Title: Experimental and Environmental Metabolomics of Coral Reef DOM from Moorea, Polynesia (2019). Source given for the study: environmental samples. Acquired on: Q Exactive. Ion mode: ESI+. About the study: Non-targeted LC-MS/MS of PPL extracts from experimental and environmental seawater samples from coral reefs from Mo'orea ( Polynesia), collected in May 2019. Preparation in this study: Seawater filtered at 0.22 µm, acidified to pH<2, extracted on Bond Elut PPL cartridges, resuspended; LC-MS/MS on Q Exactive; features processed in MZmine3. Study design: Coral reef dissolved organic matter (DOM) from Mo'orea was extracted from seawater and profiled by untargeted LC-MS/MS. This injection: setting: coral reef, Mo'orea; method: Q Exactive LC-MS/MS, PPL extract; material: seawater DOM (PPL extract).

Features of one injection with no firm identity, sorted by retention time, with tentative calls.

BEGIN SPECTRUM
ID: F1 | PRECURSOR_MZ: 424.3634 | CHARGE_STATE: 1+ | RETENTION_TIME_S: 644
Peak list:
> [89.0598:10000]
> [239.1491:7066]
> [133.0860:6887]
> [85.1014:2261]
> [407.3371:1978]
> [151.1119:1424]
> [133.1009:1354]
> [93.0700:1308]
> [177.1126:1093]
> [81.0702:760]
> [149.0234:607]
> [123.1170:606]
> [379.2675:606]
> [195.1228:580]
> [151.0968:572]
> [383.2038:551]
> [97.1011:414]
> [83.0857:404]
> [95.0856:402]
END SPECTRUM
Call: Fragment formulas: 407.3371 C22H47O6+, 239.1491 C10H23O6+, 151.1119 C10H15O+, 85.1014 C6H13+. [M+NH4]+ of C22H46O6; probably Laureth-5, CCCCCCCCCCCCOCCOCCOCCOCCOCCO or a near isomer. Class: Organooxygen compounds. Estimated probability 0.78.
Structure candidates for C22H46O6 [M+NH4]+, most likely first: Laureth-5, CCCCCCCCCCCCOCCOCCOCCOCCOCCO (0.78); none of these (0.22)

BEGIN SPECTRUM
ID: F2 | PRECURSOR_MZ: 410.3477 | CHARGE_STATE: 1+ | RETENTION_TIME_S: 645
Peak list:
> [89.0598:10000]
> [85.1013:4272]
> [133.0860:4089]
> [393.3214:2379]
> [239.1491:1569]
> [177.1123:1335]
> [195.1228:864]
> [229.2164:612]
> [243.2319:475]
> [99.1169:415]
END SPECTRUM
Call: [M+NH4]+ of C21H44O6; a weak lead is 2-[2-[2-[2-(2-undecoxyethoxy)ethoxy]ethoxy]ethoxy]ethanol, CCCCCCCCCCCOCCOCCOCCOCCOCCO or something close to it. Class: Organooxygen compounds. Estimated probability 0.65.
Structure candidates for C21H44O6 [M+NH4]+, most likely first: 2-[2-[2-[2-(2-undecoxyethoxy)ethoxy]ethoxy]ethoxy]ethanol, CCCCCCCCCCCOCCOCCOCCOCCOCCO (0.65); CC(C)CCCCCCCCOCCOCCOCCOCCOCCO (0.05); none of these (0.30)

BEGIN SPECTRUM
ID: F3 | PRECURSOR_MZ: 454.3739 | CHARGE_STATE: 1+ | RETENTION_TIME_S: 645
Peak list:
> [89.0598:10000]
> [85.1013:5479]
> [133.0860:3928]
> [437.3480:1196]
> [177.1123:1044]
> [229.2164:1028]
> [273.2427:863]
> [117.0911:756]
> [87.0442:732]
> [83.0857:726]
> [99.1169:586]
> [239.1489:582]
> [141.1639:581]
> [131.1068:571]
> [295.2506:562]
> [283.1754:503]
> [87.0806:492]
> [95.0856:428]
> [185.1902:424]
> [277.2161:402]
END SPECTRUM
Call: Fragment formulas: 89.0598 C4H9O2+, 85.1013 C6H13+. [M+NH4]+ of C23H48O7; a weak lead is CCCCCCCCCCCOCCOCCOCCOCCOCCOCCO or something close to it. Estimated probability 0.51.

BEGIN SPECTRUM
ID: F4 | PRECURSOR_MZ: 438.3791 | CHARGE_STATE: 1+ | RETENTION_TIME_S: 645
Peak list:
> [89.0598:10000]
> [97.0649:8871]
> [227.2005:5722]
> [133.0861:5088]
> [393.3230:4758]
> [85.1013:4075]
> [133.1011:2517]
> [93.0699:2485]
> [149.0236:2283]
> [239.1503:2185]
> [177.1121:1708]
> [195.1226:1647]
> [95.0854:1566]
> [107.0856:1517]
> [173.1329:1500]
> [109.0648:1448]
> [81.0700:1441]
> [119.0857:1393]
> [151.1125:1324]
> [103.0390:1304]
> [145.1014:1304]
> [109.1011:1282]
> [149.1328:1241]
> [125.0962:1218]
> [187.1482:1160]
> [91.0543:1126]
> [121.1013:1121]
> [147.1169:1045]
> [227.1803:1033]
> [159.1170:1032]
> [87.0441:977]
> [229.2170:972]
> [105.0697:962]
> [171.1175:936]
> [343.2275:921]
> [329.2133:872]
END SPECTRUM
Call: Tentative composition C23H52NO6+. Estimated probability 0.54.

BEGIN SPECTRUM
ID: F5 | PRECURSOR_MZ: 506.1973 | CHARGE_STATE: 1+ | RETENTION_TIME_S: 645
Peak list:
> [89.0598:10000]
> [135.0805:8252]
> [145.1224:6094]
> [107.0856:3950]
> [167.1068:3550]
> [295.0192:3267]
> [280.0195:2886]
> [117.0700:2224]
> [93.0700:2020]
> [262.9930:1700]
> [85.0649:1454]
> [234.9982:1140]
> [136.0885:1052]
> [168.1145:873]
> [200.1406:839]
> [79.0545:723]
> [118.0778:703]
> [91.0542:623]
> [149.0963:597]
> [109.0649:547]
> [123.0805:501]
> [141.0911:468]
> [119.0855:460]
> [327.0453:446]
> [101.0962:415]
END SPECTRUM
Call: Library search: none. No formula scored well. Small ions: 167.1068 C10H15O2+, 145.1224 C8H17O2+, 135.0805 C9H11O+, 107.0856 C8H11+, 89.0598 C4H9O2+.

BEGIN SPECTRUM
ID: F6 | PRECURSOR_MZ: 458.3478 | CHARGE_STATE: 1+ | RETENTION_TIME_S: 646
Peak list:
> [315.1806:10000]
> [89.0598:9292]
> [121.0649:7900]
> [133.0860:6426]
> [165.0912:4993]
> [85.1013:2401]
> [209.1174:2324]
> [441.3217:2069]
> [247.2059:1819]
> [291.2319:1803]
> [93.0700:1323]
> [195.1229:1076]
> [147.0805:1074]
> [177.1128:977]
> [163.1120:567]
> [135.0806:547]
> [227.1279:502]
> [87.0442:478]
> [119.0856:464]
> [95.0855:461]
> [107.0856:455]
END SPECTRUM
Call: [M+NH4]+ of C25H44O6; a weak lead is CCCCCCCCCc1ccc(OCCOCCOCCOCCOCCO)cc1 or something close to it. Class: Benzene and substituted derivatives. Estimated probability 0.51.
Structure candidates for C25H44O6 [M+NH4]+, most likely first: CCCCCCC(C)(C)c1ccc(OCCOCCOCCOCCOCCO)cc1 (0.28); CCCCCCCCCc1ccc(OCCOCCOCCOCCOCCO)cc1 (0.14); none of these (0.58)

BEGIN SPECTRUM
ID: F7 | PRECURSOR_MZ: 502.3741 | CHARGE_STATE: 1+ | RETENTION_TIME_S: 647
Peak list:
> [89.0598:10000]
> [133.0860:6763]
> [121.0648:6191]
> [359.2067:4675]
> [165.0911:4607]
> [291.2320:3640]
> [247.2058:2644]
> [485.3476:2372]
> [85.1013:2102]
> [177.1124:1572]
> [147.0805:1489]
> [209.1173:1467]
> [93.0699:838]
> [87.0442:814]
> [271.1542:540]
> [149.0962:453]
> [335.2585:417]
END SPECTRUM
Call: [M+NH4]+ of C27H48O7; a weak lead is CCCCCCCCCc1ccc(OCCOCCOCCOCCOCCOCCO)cc1 or something close to it. Estimated probability 0.51.
Structure candidates for C27H48O7 [M+NH4]+, most likely first: CCCCCCC(C)(C)c1ccc(OCCOCCOCCOCCOCCOCCO)cc1 (0.21); CCCCCCCCCc1ccc(OCCOCCOCCOCCOCCOCCO)cc1 (0.14); none of these (0.65)

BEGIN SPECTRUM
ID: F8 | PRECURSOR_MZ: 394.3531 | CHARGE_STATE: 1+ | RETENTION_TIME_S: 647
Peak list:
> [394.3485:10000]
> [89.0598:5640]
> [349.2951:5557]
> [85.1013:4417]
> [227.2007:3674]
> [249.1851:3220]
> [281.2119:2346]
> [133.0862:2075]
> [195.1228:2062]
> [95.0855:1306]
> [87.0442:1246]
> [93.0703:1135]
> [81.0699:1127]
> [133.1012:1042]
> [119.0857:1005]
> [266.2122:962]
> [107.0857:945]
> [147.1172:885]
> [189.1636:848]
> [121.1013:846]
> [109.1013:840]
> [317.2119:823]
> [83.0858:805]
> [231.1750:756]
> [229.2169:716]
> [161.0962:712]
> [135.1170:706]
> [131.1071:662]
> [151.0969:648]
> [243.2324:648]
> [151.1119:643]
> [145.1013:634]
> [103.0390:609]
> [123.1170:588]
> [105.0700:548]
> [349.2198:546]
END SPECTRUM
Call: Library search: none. No formula scored well. Mass differences fit C2H7N to 349.2951. Small ions: 133.0862 C6H13O3+, 95.0855 C7H11+, 89.0598 C4H9O2+, 87.0442 C4H7O2+, 85.1013 C6H13+.
